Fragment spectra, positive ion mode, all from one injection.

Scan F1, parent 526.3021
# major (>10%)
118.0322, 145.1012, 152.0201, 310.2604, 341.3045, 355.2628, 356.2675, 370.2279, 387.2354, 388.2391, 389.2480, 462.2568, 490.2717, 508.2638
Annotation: Fragments with one fitting formula: 145.1012 C11H13+. Formula: undetermined. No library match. Observed at 6.7 min.

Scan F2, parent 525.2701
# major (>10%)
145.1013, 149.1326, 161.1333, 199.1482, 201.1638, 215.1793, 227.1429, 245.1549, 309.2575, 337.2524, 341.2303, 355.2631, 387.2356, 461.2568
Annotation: Neutral losses: C12H20O10 to 201.1638. Fragments with one fitting formula: 149.1326 C11H17+, 145.1013 C11H13+. Formula: undetermined. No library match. Observed at 6.8 min.

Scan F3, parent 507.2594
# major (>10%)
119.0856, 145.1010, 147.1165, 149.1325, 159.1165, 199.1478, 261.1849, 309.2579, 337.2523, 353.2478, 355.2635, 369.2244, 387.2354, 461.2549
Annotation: Neutral losses: CH2O2 to 461.2549. Fragments with one fitting formula: 159.1165 C12H15+, 149.1325 C11H17+, 147.1165 C11H15+, 145.1010 C11H13+, 119.0856 C9H11+. Formula candidates: C28H43O4S2+ 0.20. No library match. Observed at 6.8 min.

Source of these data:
Source given for the study: environmental samples
Instrument: Q Exactive
Run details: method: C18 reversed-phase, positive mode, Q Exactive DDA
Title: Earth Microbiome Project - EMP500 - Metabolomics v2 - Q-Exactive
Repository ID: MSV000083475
